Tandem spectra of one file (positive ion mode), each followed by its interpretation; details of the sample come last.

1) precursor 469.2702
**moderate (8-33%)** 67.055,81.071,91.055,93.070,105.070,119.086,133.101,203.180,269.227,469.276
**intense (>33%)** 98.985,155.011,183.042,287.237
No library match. Formula candidates: C25H42O6P+, score 0.46. By mass alone: 133.101 C10H13+, 119.086 C9H11+, 105.070 C8H9+, 93.070 C7H9+, 91.055 C7H7+, 81.071 C6H9+, 67.055 C5H7+. Possible markers: 91.055 (benzyl or tropylium). It comes off at 196 s.

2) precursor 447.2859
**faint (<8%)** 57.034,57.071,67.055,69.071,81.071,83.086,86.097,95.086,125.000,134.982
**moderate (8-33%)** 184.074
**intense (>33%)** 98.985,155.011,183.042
Ion formula probably C23H44O6P+. This ion alone may not settle the call. Confidence 0.72. It comes off at 212 s.
Peaks: 183.042 C5H12O5P+; 155.011 C3H8O5P+; 98.985 H4O4P+; 57.034 C3H5O+

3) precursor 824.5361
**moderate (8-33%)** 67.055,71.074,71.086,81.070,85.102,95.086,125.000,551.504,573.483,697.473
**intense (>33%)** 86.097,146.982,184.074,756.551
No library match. No formula scored well. By mass alone: 95.086 C7H11+, 86.097 C5H12N+, 85.102 C6H13+, 81.070 C6H9+, 71.086 C5H11+, 67.055 C5H7+. It comes off at 282 s.

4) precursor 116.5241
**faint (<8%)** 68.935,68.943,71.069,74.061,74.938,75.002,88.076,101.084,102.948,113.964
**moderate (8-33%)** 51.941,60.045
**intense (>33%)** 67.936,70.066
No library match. No formula scored well. It comes off at 351 s.

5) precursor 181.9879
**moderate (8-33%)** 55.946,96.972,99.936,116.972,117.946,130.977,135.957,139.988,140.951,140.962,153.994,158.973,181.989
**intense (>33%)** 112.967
Reads as inorganic or metal-containing ion. Confidence 0.80. It comes off at 351 s.

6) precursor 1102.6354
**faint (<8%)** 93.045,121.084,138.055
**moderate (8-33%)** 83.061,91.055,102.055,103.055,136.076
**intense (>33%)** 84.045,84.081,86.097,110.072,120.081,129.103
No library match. No formula scored well. By mass alone: 120.081 C8H10N+, 110.072 C5H8N3+, 103.055 C8H7+, 102.055 C4H8NO2+, 93.045 C5H5N2+, 91.055 C7H7+, 86.097 C5H12N+, 84.081 C5H10N+, 84.045 C4H6NO+, 83.061 C4H7N2+. Possible markers: 120.081 (phenylalanine immonium), 110.072 (histidine immonium), 91.055 (benzyl or tropylium). It comes off at 358 s.

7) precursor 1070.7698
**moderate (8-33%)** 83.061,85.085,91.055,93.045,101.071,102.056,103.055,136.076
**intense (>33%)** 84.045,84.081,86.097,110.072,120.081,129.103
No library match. No formula scored well. By mass alone: 120.081 C8H10N+, 110.072 C5H8N3+, 103.055 C8H7+, 102.056 C4H8NO2+, 101.071 C4H9N2O+, 93.045 C5H5N2+, 91.055 C7H7+, 86.097 C5H12N+, 84.081 C5H10N+, 84.045 C4H6NO+, 83.061 C4H7N2+. Possible markers: 120.081 (phenylalanine immonium), 110.072 (histidine immonium), 86.097 (leucine or isoleucine immonium). It comes off at 362 s.

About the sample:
Sample origin: Mus musculus
Instrument: Q Exactive Plus
Preparation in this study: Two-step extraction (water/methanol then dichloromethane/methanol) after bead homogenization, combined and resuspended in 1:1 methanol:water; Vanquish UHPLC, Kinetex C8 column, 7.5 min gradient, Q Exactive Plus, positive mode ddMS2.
Latitude and longitude as deposited: 35.19 N, 97.44 W
Health: influenza
Extract: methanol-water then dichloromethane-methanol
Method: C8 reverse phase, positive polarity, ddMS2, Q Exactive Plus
Treatment: influenza A virus infection
Material: lung tissue
Project: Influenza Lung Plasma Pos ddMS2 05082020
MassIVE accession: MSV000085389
